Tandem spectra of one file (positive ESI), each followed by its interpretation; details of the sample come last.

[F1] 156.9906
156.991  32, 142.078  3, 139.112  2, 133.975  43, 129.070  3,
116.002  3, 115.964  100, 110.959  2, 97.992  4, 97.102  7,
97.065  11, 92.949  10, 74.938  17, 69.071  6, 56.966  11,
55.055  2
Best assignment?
Reads as inorganic or metal-containing ion. It comes off at 6.4 min.

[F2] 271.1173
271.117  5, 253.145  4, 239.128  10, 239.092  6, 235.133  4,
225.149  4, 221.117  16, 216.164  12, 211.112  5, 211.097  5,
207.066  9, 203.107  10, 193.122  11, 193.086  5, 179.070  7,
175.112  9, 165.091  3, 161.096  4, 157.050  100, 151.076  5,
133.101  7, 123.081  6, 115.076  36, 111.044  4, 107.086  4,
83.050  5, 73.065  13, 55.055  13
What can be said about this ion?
Ion formula probably C13H19O6+. It comes off at 6.4 min.
Peaks:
271.117 = C13H19O6+ precursor
239.092 = C12H15O5+ (loss of CH4O)
211.097 = C11H15O4+ (loss of C2H4O2)
207.066 = C11H11O4+ (loss of C2H8O2)
193.122 = C12H17O2+ (loss of CH2O4)
193.086 = C11H13O3+ (loss of C2H6O3)
179.070 = C10H11O3+ (loss of C3H8O3)
175.112 = C12H15O+ (loss of CH4O5)
161.096 = C11H13O+ (loss of C2H6O5)
157.050 = C7H9O4+ (loss of C6H10O2)
151.076 = C9H11O2+ (loss of C4H8O4)
133.101 = C10H13+ (loss of C3H6O6)
123.081 = C8H11O+ (loss of C5H8O5)
115.076 = C6H11O2+ (loss of C7H8O4)
111.044 = C6H7O2+ (loss of C7H12O4)
83.050 = C5H7O+ (loss of C8H12O5)
73.065 = C4H9O+ (loss of C9H10O5)
55.055 = C4H7+

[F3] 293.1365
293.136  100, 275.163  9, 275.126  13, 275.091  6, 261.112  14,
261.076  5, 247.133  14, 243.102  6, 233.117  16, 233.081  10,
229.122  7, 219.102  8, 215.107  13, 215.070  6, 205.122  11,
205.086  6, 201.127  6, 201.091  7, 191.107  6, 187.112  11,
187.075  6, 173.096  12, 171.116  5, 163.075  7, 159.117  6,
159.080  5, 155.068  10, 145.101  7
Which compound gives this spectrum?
Ion formula probably C14H22NaO5+. This ion alone may not settle the call. It comes off at 6.5 min.
Peaks:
293.136 = C14H22NaO5+ precursor
275.126 = C14H20NaO4+ (loss of H2O)
233.117 = C14H17O3+ (loss of H5NaO2)
219.102 = C13H15O3+ (loss of CH7NaO2)
215.107 = C14H15O2+ (loss of H7NaO3)
205.122 = C13H17O2+ (loss of CH5NaO3)
205.086 = C12H13O3+ (loss of C2H9NaO2)
201.127 = C14H17O+ (loss of H5NaO4)
201.091 = C13H13O2+ (loss of CH9NaO3)
191.107 = C12H15O2+ (loss of C2H7NaO3)
187.112 = C13H15O+ (loss of CH7NaO4)
187.075 = C12H11O2+ (loss of C2H11NaO3)
173.096 = C12H13O+ (loss of C2H9NaO4)
171.116 = C13H15+ (loss of CH7NaO5)
163.075 = C10H11O2+ (loss of C4H11NaO3)
159.117 = C12H15+ (loss of C2H7NaO5)
159.080 = C11H11O+ (loss of C3H11NaO4)
155.068 = C6H12NaO3+ (loss of C8H10O2)
145.101 = C11H13+ (loss of C3H9NaO5)

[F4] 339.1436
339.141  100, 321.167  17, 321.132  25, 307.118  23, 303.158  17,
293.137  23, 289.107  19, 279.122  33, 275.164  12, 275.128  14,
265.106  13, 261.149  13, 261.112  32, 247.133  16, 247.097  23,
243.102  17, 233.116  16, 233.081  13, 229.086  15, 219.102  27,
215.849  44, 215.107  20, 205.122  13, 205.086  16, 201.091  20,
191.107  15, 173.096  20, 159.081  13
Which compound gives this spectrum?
Losses from the precursor: CH4O to 307.118, CH2O2 + H2O to 275.128, C6H12O6 to 159.081. It comes off at 6.4 min.

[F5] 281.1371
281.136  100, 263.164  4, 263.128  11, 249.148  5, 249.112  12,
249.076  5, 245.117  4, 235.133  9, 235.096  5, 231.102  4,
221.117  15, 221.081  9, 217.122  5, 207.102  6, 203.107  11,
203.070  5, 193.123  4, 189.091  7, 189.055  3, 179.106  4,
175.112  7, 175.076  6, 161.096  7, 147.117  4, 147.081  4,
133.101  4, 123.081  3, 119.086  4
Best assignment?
Losses from the precursor: H2O to 263.128, CH4O to 249.112, CH2O2 to 235.133, C2H4O2 to 221.117. Small ions: 147.117 C11H15+, 133.101 C10H13+, 123.081 C8H11O+, 119.086 C9H11+. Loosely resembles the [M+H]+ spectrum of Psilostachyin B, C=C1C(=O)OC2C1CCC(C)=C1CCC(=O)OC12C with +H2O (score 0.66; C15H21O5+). It comes off at 6.4 min.

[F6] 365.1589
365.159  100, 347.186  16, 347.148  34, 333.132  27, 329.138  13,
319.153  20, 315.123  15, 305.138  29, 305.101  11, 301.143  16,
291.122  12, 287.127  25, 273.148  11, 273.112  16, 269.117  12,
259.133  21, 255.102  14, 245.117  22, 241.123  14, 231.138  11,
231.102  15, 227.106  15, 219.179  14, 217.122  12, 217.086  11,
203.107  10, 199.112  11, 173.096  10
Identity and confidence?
Ion C19H25O7+, likely [M+H]+ of C19H24O7; structure open. It comes off at 6.5 min.
Peaks:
365.159 = C19H25O7+ precursor
315.123 = C18H19O5+ (loss of CH6O2)
273.148 = C17H21O3+ (loss of C2H4O4)
269.117 = C17H17O3+ (loss of C2H8O4)
259.133 = C16H19O3+ (loss of C3H6O4)
255.102 = C16H15O3+ (loss of C3H10O4)
245.117 = C15H17O3+ (loss of C4H8O4)
241.123 = C16H17O2+ (loss of C3H8O5)
231.138 = C15H19O2+ (loss of C4H6O5)
231.102 = C14H15O3+ (loss of C5H10O4)
227.106 = C15H15O2+ (loss of C4H10O5)
217.122 = C14H17O2+ (loss of C5H8O5)
217.086 = C13H13O3+ (loss of C6H12O4)
203.107 = C13H15O2+ (loss of C6H10O5)
199.112 = C14H15O+ (loss of C5H10O6)
173.096 = C12H13O+ (loss of C7H12O6)

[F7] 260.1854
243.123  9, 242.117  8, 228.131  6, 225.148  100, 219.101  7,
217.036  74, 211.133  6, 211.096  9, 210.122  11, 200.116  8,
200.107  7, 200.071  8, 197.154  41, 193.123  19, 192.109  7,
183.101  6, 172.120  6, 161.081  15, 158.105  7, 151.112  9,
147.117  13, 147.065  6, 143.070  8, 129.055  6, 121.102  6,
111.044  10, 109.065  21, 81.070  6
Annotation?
Ion C13H26NO4+, likely [M+NH4]+ of C13H22O4; structure open. It comes off at 6.5 min.
Peaks:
225.148 = C13H21O3+ (loss of H2O + NH3)
211.133 = C12H19O3+ (loss of CH7NO)
197.154 = C12H21O2+ (loss of CH5NO2)
193.123 = C12H17O2+ (loss of CH9NO2)
183.101 = C10H15O3+ (loss of C3H11NO)
161.081 = C7H13O4+ (loss of C6H13N)
151.112 = C10H15O+ (loss of C3H11NO3)
147.117 = C11H15+ (loss of C2H11NO4)
147.065 = C6H11O4+ (loss of C7H15N)
143.070 = C7H11O3+ (loss of C6H15NO)
129.055 = C6H9O3+ (loss of C7H17NO)
121.102 = C9H13+ (loss of C4H13NO4)
111.044 = C6H7O2+ (loss of C7H19NO2)
109.065 = C7H9O+ (loss of C6H17NO3)
81.070 = C6H9+ (loss of C7H17NO4)

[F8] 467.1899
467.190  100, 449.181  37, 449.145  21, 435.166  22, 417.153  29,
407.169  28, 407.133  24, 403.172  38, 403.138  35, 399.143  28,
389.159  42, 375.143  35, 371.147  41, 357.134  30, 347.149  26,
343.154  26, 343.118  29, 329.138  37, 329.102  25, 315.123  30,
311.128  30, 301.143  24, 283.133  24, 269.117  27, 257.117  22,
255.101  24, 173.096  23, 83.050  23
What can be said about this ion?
Ion C23H31O10+, likely [M+H]+ of C23H30O10; structure open. It comes off at 6.5 min.
Peaks:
467.190 = C23H31O10+ precursor
449.181 = C23H29O9+ (loss of H2O)
435.166 = C22H27O9+ (loss of CH4O)
407.133 = C20H23O9+ (loss of C3H8O)
403.138 = C21H23O8+ (loss of C2H8O2)
357.134 = C20H21O6+ (loss of C3H10O4)
347.149 = C19H23O6+ (loss of C4H8O4)
343.154 = C20H23O5+ (loss of C3H8O5)
315.123 = C18H19O5+ (loss of C5H12O5)
283.133 = C18H19O3+ (loss of C5H12O7)
269.117 = C17H17O3+ (loss of C6H14O7)
257.117 = C16H17O3+
255.101 = C16H15O3+
173.096 = C12H13O+
83.050 = C5H7O+

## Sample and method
Source given for the study: Synechococcus and Environmental
Acquired on: Q-Exactive HF
Preparation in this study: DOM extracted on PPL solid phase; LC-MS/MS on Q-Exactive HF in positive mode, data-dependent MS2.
Method: Q-Exactive HF, positive mode, MS2
Dataset: InterLab DOM Comparison Lab 8 - Raw and mzML files
Repository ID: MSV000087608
